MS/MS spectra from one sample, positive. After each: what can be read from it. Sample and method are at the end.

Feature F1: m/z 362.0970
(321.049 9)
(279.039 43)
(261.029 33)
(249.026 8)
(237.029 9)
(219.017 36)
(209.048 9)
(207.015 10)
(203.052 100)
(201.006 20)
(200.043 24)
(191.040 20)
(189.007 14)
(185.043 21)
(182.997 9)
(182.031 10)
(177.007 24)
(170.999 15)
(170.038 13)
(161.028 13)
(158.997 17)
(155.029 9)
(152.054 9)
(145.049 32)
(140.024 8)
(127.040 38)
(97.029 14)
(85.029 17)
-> Neutral losses: C6H10O5 to 200.043. Small ions: 97.029 C5H5O2+, 85.029 C4H5O2+. Elutes at 0.4 min.

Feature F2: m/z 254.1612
(254.161 8) C11H20N5O2+ (precursor)
(196.116 9)
(195.113 100) C10H15N2O2+ (loss of CH5N3)
(194.130 4)
(167.118 26) C9H15N2O+ (loss of C2H5N3O)
(154.074 3)
(125.071 22) C6H9N2O+ (loss of C5H11N3O)
(98.060 8) C5H8NO+ (loss of C6H12N4O)
(70.067 2)
-> [M+H]+ of C11H19N5O2; a weak lead is Verpacamide A, NC(N)=NCCCC1NC(=O)C2CCCN2C1=O or something close to it. Likely class: Carboxylic acids and derivatives. (p = 0.68). Elutes at 0.4 min.
Candidates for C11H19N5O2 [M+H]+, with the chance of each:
- Verpacamide A, NC(N)=NCCCC1NC(=O)C2CCCN2C1=O 0.68
- none of these 0.32

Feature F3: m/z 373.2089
(277.002 6)
(275.142 6)
(274.140 100) C11H20N3O5+ (loss of C5H9NO)
(256.127 7)
(254.163 13) C13H22N2O3+•
(200.110 7)
(199.108 38) C9H15N2O3+ (loss of C7H14N2O3)
(197.130 15)
(187.071 11) C7H11N2O4+ (loss of C9H18N2O2)
(178.091 7)
(177.087 54) C6H13N2O4+ (loss of C10H16N2O2)
(171.114 45)
(169.134 20) C9H17N2O+
(159.074 12)
(126.091 5) C7H12NO+
(126.057 8)
(72.083 6)
(70.067 19)
-> Ion C16H29N4O6+, likely [M+H]+ of C16H28N4O6; structure open. (p = 0.73). Elutes at 0.4 min.
Candidates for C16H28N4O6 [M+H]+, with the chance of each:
- CC(C)C(N)C(=O)N1CCCC1C(=O)NC(C(=O)NCC(=O)O)C(C)O (in silico) 0.08
- CC(C)C(N)C(=O)N1CCCC1C(=O)NCC(=O)NC(C(=O)O)C(C)O (in silico) 0.03
- none of these 0.89

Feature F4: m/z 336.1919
(233.166 3)
(223.108 12) C11H15N2O3+ (loss of C6H11NO)
(121.082 5)
(120.081 100) C8H10N+
(120.050 3)
(86.097 24) C5H12N+
-> [M+H]+ of C17H25N3O4; a weak lead is Phe-Ile-Gly, CCC(C)C(NC(=O)C(N)Cc1ccccc1)C(=O)NCC(=O)O or something close to it. (p = 0.52). Elutes at 2.8 min.
Candidates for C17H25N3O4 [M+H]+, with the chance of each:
- Phe-Leu-Gly, CC(C)CC(NC(=O)C(N)Cc1ccccc1)C(=O)NCC(=O)O 0.11
- Phe-Ile-Gly, CCC(C)C(NC(=O)C(N)Cc1ccccc1)C(=O)NCC(=O)O 0.10
- none of these 0.79

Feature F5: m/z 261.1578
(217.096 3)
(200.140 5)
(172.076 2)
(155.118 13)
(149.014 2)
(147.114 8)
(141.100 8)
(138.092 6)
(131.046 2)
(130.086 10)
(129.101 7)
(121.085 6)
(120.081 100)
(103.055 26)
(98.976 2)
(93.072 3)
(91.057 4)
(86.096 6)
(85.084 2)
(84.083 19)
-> Small ions: 120.081 C8H10N+, 86.096 C5H12N+. Elutes at 3.0 min.

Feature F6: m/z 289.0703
(272.064 6)
(271.060 34) C15H11O5+ (loss of H2O)
(243.063 27)
(217.076 5)
(216.077 12)
(215.071 100) C13H11O3+ (loss of C2H2O3)
(197.059 5) C13H9O2+ (loss of C2H4O4)
(169.061 8)
(153.017 16)
(149.023 58) C8H5O3+ (loss of C7H8O3)
(147.044 5) C9H7O2+ (loss of C6H6O4)
(139.037 5)
(121.028 7) C7H5O2+ (loss of C8H8O4)
(119.051 4)
(107.051 6)
-> Ion formula probably C15H13O6+. This scan alone may not settle the call. (p = 0.84). Elutes at 3.1 min.
Candidates, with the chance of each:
- Epigallocatechin, Oc1cc(O)c2c(c1)OC(c1cc(O)c(O)c(O)c1)C(O)C2 as [M+H-H2O]+ 0.30
- O=C1C=CC(C2Oc3cc(O)cc(O)c3CC2O)=CC1=O as [M+H]+ 0.04
- none of these 0.66

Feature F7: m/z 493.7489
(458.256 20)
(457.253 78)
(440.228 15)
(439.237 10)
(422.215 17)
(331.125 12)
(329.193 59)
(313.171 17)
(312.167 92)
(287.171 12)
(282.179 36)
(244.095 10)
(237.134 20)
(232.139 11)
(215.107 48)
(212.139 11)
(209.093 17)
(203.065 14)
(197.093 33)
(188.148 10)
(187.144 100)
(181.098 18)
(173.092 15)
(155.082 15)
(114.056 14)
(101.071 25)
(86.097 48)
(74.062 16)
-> Small ions: 173.092 C7H13N2O3+, 114.056 C5H8NO2+, 101.071 C4H9N2O+, 86.097 C5H12N+. Elutes at 3.1 min.

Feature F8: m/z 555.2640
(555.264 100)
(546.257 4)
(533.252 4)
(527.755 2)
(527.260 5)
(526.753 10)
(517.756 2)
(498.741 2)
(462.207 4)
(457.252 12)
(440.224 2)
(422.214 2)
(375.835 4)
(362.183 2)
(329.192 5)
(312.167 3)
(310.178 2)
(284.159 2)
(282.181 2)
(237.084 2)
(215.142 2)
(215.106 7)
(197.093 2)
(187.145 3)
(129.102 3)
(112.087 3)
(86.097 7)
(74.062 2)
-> Small ions: 112.087 C5H10N3+, 86.097 C5H12N+. Elutes at 3.2 min.

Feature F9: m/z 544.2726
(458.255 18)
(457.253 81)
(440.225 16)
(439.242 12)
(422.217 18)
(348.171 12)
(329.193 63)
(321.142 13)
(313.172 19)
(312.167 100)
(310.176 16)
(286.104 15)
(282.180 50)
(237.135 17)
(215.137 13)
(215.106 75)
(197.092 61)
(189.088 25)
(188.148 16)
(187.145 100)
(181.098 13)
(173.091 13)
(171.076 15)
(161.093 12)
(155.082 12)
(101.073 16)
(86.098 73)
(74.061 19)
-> Small ions: 171.076 C7H11N2O3+, 161.093 C6H13N2O3+. Elutes at 3.2 min.

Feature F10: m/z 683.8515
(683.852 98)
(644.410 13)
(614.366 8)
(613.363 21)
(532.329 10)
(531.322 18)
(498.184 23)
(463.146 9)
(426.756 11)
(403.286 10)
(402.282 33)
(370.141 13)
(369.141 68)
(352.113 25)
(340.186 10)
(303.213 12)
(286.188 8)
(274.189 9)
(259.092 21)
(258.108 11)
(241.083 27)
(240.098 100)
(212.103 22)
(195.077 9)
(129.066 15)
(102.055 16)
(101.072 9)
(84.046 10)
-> Small ions: 129.066 C5H9N2O2+, 102.055 C4H8NO2+, 101.072 C4H9N2O+. Elutes at 3.2 min.

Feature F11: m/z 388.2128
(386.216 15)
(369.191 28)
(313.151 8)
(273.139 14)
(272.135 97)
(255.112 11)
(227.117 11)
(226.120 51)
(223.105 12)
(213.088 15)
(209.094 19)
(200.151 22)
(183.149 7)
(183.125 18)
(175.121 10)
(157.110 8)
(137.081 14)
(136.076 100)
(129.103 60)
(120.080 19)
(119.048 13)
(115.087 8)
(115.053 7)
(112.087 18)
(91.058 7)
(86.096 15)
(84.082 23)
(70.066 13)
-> Small ions: 136.076 C8H10NO+, 129.103 C6H13N2O+, 120.080 C8H10N+, 115.087 C5H11N2O+, 112.087 C5H10N3+, 86.096 C5H12N+. Elutes at 3.2 min.

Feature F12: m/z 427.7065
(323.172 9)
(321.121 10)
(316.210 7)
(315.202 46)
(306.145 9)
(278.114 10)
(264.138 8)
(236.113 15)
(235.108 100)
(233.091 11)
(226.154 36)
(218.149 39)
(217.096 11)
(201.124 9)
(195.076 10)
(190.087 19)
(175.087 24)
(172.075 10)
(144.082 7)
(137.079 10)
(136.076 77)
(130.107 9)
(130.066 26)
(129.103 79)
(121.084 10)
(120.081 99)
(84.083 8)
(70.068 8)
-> Small ions: 144.082 C10H10N+, 130.066 C9H8N+, 129.103 C6H13N2O+, 120.081 C8H10N+. Elutes at 3.3 min.

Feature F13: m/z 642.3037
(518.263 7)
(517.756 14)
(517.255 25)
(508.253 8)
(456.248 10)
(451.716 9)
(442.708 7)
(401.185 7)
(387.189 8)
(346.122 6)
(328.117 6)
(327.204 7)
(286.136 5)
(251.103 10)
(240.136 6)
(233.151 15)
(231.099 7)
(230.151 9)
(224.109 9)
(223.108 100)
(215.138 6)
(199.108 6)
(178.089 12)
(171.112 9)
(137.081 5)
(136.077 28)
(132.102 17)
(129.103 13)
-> Small ions: 136.077 C8H10NO+, 129.103 C6H13N2O+. Elutes at 3.3 min.

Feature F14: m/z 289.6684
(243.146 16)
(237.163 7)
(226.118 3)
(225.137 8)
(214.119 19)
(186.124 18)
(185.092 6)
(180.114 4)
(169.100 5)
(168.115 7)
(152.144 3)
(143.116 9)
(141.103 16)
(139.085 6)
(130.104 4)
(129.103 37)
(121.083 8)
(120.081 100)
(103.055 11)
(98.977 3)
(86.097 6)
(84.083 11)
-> Small ions: 86.097 C5H12N+. Elutes at 3.3 min.

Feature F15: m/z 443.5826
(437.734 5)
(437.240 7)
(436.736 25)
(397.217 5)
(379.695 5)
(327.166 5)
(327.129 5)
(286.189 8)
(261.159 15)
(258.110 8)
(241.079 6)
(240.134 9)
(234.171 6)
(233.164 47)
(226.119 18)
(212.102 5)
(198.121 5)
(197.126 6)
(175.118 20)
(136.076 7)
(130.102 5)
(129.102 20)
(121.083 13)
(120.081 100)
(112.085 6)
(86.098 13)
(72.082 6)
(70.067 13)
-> Small ions: 136.076 C8H10NO+, 120.081 C8H10N+, 72.082 C4H10N+. Elutes at 3.3 min.

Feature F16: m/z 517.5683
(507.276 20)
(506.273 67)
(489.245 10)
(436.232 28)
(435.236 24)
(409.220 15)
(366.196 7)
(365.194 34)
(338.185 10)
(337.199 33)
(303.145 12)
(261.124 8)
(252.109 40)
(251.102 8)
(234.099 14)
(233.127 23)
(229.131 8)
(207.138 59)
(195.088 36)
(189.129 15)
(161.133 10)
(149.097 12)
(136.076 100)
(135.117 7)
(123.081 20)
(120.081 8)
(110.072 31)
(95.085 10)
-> Small ions: 161.133 C12H17+, 149.097 C10H13O+, 136.076 C8H10NO+, 135.117 C10H15+, 123.081 C8H11O+, 120.081 C8H10N+, 95.085 C7H11+. Elutes at 3.4 min.

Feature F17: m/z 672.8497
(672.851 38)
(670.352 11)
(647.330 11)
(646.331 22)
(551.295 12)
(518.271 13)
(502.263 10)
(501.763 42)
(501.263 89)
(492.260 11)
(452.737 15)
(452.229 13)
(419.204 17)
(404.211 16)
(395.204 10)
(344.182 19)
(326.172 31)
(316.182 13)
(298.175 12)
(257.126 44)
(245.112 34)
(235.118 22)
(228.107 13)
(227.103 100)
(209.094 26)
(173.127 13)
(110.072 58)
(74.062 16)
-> No confident match or formula. Elutes at 3.4 min.

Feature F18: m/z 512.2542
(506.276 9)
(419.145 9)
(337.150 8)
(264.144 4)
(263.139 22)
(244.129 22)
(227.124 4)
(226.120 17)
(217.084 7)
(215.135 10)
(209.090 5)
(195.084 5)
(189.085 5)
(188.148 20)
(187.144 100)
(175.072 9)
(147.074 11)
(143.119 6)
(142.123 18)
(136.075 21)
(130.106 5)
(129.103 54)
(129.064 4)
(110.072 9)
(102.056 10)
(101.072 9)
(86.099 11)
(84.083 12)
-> Small ions: 143.119 C7H15N2O+, 129.103 C6H13N2O+, 102.056 C4H8NO2+. Elutes at 3.4 min.

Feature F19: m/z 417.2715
(370.162 7)
(369.660 14)
(361.146 22)
(325.655 14)
(325.154 26)
(290.135 7) C11H20N3O6+ (loss of C8H17N)
(281.121 6)
(268.129 6)
(254.107 6)
(249.104 13)
(242.140 6) C12H20NO4+ (loss of C7H17N3O2)
(240.102 8)
(217.126 16)
(216.123 100) C10H18NO4+
(215.140 10) C10H19N2O3+
(203.141 5)
(197.131 14)
(187.145 50) C9H19N2O2+
(159.065 32) C7H11O4+
(142.125 7)
(136.077 10)
(129.102 10) C6H13N2O+
(123.117 16) C9H15+
(120.086 11)
(87.098 6)
(86.097 22) C5H12N+
(84.081 6) C5H10N+
-> Ion formula probably C19H37N4O6+. (p = 0.52). Elutes at 3.4 min.

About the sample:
Source given for the study: food metagenome
Mass spectrometer: maXis
Preparation in this study: Standard global foodomics ethanol extraction; C18 reversed-phase UHPLC; Bruker maXis Impact QTOF, positive polarity LC-MS/MS.
Sample metadata: method: C18 RP-UHPLC, positive mode, Bruker maXis Impact; beverage category: complex; extract: ethanol extraction; material: strawberry protein shake
Dataset: GFOP beverage
Repository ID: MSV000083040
